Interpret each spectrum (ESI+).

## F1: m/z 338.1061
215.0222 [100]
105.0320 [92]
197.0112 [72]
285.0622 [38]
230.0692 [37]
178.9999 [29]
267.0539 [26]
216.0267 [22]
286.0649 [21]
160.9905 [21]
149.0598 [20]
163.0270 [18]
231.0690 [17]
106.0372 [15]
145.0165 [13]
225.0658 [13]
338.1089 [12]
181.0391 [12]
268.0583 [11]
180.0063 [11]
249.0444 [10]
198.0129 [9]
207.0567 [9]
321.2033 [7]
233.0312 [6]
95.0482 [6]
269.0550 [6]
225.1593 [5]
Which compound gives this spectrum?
Tentative composition C18H18NaO5+. What was isolated is the M+1 isotope of that ion. Elutes at 225 s.

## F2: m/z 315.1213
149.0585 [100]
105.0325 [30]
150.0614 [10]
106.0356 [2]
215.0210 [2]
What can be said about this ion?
[M+H]+ of C18H18O5; best candidate, uncertain: Diethylene glycol dibenzoate, O=C(OCCOCCOC(=O)c1ccccc1)c1ccccc1. A better scan would help confirm this. Elutes at 226 s.
Chance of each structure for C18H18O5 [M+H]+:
Diethylene glycol dibenzoate, O=C(OCCOCCOC(=O)c1ccccc1)c1ccccc1 (68%)
none of these (32%)

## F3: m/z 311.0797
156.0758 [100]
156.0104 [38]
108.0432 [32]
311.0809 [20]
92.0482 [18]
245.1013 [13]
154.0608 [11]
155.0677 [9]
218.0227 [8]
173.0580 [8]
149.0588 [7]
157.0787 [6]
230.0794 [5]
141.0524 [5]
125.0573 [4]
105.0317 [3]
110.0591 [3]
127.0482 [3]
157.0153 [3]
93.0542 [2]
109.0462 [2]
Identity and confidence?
Likely Sulfadimethoxine, COc1cc(NS(=O)(=O)c2ccc(N)cc2)nc(OC)n1 (C12H14N4O4S, [M+H]+). Class: Benzene and substituted derivatives. Elutes at 232 s.
Chance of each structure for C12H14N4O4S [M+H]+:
Sulfadimethoxine, COc1cc(NS(=O)(=O)c2ccc(N)cc2)nc(OC)n1 (79%)
sulphamoprine, COc1cc(OC)nc(NS(=O)(=O)c2ccc(N)cc2)n1 (9%)
Sulfadoxine, COc1ncnc(NS(=O)(=O)c2ccc(N)cc2)c1OC (5%)
none of these (7%)

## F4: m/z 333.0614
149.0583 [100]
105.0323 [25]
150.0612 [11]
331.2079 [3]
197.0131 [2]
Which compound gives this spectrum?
Likely Sulfadimethoxine, COc1cc(NS(=O)(=O)c2ccc(N)cc2)nc(OC)n1 (C12H14N4O4S, [M+Na]+). Another ion of the same compound would help confirm this. Elutes at 232 s.

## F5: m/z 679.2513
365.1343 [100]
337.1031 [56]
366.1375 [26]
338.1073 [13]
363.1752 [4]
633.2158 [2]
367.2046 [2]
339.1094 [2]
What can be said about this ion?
Ranked ion formulas (unconfirmed): C40H39O10+ (100% of fragment height). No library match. Elutes at 247 s.

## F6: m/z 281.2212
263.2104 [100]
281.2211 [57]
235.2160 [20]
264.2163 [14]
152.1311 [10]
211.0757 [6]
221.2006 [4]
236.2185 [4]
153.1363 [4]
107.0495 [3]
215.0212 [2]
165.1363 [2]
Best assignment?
Precursor loses H2O to 263.2104, CH2O2 to 235.2160. Tentative composition C16H29N2O2+. Elutes at 248 s.

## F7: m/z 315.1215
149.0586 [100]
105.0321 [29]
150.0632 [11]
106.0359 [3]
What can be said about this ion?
Likely Diethylene glycol dibenzoate, O=C(OCCOCCOC(=O)c1ccccc1)c1ccccc1 (C18H18O5, [M+H]+). A better scan would help confirm this. Elutes at 260 s.
Chance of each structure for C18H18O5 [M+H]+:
Diethylene glycol dibenzoate, O=C(OCCOCCOC(=O)c1ccccc1)c1ccccc1 (74%)
none of these (26%)

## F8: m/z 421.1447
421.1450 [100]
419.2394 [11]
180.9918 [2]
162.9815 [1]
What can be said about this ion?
Tentative composition C19H26NaO9+. A better scan would help confirm this. Elutes at 269 s.

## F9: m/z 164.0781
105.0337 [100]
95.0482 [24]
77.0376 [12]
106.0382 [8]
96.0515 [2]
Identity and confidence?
Ion formula C10H11O2+; adduct and structure open. What was isolated is the M+1 isotope of that ion. Elutes at 271 s.

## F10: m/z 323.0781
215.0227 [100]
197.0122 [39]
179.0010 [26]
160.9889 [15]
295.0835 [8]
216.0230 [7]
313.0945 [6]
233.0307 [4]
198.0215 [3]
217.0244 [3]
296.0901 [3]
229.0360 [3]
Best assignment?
Likely metal adduct ion. Elutes at 277 s.

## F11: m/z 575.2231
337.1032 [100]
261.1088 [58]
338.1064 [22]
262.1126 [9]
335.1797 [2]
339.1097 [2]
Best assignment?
Tentative composition C31H36NaO9+. Elutes at 279 s.

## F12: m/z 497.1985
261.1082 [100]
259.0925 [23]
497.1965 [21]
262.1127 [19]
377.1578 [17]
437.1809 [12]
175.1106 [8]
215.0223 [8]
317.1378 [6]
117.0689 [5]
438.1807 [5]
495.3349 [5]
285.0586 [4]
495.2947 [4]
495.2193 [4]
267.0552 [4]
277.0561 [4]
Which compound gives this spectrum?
Precursor loses C2H4O2 to 437.1809. C22H34NaO11+; most likely C22H34O11 as [M+Na]+. No structure assigned. A better scan would help confirm this. Elutes at 287 s.

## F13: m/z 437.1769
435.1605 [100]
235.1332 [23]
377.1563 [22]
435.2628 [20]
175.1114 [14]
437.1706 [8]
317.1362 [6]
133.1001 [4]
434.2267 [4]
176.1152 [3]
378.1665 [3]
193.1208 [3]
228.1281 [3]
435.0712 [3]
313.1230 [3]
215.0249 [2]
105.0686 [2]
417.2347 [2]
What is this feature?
Precursor loses C2H4O2 to 377.1563. C20H30NaO9+; most likely C20H30O9 as [M+Na]+. No structure assigned. Elutes at 288 s.

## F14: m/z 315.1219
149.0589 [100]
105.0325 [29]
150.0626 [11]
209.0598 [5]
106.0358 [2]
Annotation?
C18H19O5+; most likely C18H18O5 as [M+H]+. No structure assigned. A better scan would help confirm this. Elutes at 293 s.

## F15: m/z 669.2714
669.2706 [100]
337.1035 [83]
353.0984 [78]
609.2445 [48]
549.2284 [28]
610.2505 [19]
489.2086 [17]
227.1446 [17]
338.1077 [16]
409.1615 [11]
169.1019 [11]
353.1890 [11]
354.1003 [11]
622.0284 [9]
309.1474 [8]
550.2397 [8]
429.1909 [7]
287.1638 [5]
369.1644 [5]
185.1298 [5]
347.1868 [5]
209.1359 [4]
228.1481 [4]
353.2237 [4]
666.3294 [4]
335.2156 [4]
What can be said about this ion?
Precursor loses C6H12O6 to 489.2086. Tentative composition C30H46NaO15+. Elutes at 317 s.

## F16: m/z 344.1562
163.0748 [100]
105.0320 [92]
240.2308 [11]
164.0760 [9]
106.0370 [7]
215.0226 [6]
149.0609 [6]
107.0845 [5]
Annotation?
Tentatively Di(propylene glycol) dibenzoate, CC(COCC(C)OC(=O)c1ccccc1)OC(=O)c1ccccc1 or a related isomer (C20H22O5, [M+H]+). What was isolated is the M+1 isotope of that ion. Elutes at 318 s.

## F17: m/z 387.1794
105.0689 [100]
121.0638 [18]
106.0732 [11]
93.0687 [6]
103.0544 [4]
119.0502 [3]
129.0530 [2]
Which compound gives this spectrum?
[M+H]+ of C22H26O6; best candidate, uncertain: Cc1ccc(C2OC3COC(c4ccc(C)cc4)OC3C(C(O)CO)O2)cc1. Elutes at 320 s.
Chance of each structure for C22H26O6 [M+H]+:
Cc1ccc(C2OC3COC(c4ccc(C)cc4)OC3C(C(O)CO)O2)cc1 (51%)
Cc1ccc(C2OCC(C3OC(c4ccc(C)cc4)OC3C(O)CO)O2)cc1 (5%)
Cc1ccc(C2OCC(C(O)C(O)C3COC(c4ccc(C)cc4)O3)O2)cc1 (4%)
none of these (40%)

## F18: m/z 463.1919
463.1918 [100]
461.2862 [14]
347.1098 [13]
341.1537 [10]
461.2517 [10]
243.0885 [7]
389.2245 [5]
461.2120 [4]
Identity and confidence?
Tentative composition C22H32NaO9+. A better scan would help confirm this. Elutes at 324 s.

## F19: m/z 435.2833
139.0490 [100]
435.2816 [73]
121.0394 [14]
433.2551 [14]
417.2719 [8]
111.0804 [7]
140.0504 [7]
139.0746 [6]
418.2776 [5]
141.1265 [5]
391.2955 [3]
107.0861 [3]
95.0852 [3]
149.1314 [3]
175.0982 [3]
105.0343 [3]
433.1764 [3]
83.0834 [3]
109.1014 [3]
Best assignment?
C24H39N2O5+; most likely C24H38N2O5 as [M+H]+. No structure assigned. Elutes at 327 s.

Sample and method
Organism or sample type: Homo sapiens
Mass spectrometer: maXis
Study design: Untargeted metabolomics of late preterm infants sampled at three body sites: skin, oral cavity and stool. The design compares the metabolite profiles of the body sites, with solvent and swab blanks and standard mixes as controls.
Preparation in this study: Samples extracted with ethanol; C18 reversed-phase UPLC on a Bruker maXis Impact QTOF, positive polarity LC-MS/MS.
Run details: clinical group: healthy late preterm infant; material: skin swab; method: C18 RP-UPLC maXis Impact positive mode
